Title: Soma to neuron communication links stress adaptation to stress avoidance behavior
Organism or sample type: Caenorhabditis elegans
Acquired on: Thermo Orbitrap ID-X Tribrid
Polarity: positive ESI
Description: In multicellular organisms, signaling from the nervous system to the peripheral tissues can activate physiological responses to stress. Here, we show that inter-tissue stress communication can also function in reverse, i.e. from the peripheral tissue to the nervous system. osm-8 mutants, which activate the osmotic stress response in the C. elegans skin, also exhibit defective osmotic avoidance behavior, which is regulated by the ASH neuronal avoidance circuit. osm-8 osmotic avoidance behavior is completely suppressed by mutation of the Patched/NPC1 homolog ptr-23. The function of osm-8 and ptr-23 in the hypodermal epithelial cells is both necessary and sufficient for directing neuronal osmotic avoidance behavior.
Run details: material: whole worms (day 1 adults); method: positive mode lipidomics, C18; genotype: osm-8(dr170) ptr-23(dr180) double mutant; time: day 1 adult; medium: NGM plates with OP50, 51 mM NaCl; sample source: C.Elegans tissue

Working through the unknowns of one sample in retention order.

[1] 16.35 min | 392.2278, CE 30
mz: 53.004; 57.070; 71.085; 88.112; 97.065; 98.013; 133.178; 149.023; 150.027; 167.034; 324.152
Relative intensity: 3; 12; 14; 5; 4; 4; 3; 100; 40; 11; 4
assignment: -; C4H9+; C5H11+; -; -; -; -; C8H5O3+; -; C8H7O4+; -
Assignment: Best ion formula, uncertain: C18H34NO8+. The call may need more than this one scan. The spectrum may be mixed.

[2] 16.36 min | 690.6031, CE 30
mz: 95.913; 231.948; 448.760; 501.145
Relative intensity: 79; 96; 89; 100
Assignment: Reads as inorganic or metal-containing ion.

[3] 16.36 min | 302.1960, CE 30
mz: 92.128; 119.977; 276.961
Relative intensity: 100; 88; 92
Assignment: Ion formula C15H28NO5+; adduct and structure open. This scan alone may not settle the call. Much of the strong signal is not assigned to this ion.

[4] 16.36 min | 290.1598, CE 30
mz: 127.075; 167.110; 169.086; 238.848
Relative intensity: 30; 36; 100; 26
assignment: C7H11O2+; -; C9H13O3+; -
Assignment: Best ion formula, uncertain: C13H24NO6+.
Chance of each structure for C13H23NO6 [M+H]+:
  18% diethyl 2-[(2S)-4-methyl-1-nitropentan-2-yl]propanedioate, CCOC(=O)C(C(=O)OCC)C(CC(C)C)C[N+](=O)[O-]
  82% none of these

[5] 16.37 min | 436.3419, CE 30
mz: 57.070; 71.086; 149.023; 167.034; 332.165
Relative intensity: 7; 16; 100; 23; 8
assignment: C4H9+; C5H11+; C8H5O3+; C8H7O4+; -
Assignment: Ion C26H46NO4+, likely [M+NH4]+ of C26H42O4; structure open. Likely class: Benzene and substituted derivatives.
Chance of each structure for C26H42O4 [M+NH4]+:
  11% Dinonyl phthalate, CCCCCCCCCOC(=O)c1ccccc1C(=O)OCCCCCCCCC
  5% Octyl decyl phthalate, CCCCCCCCCCOC(=O)c1ccccc1C(=O)OCCCCCCCC
  4% 1-O-heptyl 2-O-undecyl benzene-1,2-dicarboxylate, CCCCCCCCCCCOC(=O)c1ccccc1C(=O)OCCCCCCC
  3% bis(2-ethylheptyl) benzene-1,2-dicarboxylate, CCCCCC(CC)COC(=O)c1ccccc1C(=O)OCC(CC)CCCCC
  77% none of these

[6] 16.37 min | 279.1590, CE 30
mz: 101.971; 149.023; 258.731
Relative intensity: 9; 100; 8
assignment: -; C8H5O3+; -
Assignment: Best ion formula, uncertain: C16H23O4+.
Chance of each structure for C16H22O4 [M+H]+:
  26% Dibutyl phthalate, CCCCOC(=O)c1ccccc1C(=O)OCCCC
  5% Diisobutyl phthalate, CC(C)COC(=O)c1ccccc1C(=O)OCC(C)C
  5% Octyl hydrogen phthalate, CCCCCCCCOC(=O)c1ccccc1C(=O)O
  64% none of these

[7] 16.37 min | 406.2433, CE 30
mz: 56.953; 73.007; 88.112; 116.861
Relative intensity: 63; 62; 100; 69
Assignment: Best ion formula, uncertain: C19H36NO8+. This scan alone may not settle the call.

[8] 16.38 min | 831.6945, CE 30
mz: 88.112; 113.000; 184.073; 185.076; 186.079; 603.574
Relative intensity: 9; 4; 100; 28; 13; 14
assignment: C5H14N+; CH6O4P+; C5H15NO4P+; -; -; -
Assignment: Ion C47H96N2O7P+, likely [M+H]+ of C47H95N2O7P; structure open.

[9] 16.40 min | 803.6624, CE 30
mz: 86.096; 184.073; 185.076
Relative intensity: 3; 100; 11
assignment: -; C5H15NO4P+; -
Assignment: Best ion formula, uncertain: C45H92N2O7P+. The spectrum may be mixed.

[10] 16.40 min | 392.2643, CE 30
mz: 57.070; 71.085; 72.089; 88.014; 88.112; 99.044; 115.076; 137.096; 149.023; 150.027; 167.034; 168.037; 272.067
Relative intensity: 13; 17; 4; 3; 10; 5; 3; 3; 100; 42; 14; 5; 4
assignment: C4H9+; C5H11+; -; -; C5H14N+; C5H7O2+; -; -; C8H5O3+; -; C8H7O4+; -; -
Assignment: Best ion formula, uncertain: C19H38NO7+. Another ion of the same compound would help confirm this. The spectrum may be mixed.

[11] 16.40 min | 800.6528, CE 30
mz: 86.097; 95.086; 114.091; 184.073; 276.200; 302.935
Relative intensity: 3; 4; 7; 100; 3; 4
assignment: -; C7H11+; C6H12NO+; C5H15NO4P+; -; -
Assignment: Likely the lipid PC O-38:2 (C46H90NO7P, [M+H]+). The spectrum may be mixed.

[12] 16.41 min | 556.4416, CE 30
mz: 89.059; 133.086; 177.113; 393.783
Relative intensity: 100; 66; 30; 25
assignment: C4H9O2+; C6H13O3+; C8H17O4+; -
Assignment: [M+NH4]+ of C28H58O9; a weak lead is Octaethylene glycol monododecyl ether, CCCCCCCCCCCCOCCOCCOCCOCCOCCOCCOCCOCCO or something close to it. Likely class: Organooxygen compounds.
Chance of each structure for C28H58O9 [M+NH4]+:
  45% Octaethylene glycol monododecyl ether, CCCCCCCCCCCCOCCOCCOCCOCCOCCOCCOCCOCCO
  55% none of these

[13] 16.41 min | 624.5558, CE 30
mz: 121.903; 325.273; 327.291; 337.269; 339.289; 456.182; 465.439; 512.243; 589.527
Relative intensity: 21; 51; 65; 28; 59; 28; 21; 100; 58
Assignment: Ion formula C38H74NO5+; adduct and structure open.

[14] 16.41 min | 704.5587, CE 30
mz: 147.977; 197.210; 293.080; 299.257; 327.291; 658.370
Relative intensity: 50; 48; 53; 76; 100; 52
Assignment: Tentatively the lipid PE O-34:1 (C39H78NO7P, [M+H]+).

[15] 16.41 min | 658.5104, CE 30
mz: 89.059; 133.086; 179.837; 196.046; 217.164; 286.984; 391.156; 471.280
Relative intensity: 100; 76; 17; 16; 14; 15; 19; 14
assignment: C4H9O2+; C6H13O3+; -; -; -; -; -; -
Assignment: Ion C33H72NO11+, likely [M+NH4]+ of C33H68O11; structure open. This scan alone may not settle the call.
Chance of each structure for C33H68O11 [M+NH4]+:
  30% C13-Alcohol-10-ethoxylate, CCCCCCCCCCCCCOCCOCCOCCOCCOCCOCCOCCOCCOCCOCCO
  3% CC(C)CCCCCCCCCCOCCOCCOCCOCCOCCOCCOCCOCCOCCOCCO
  67% none of these
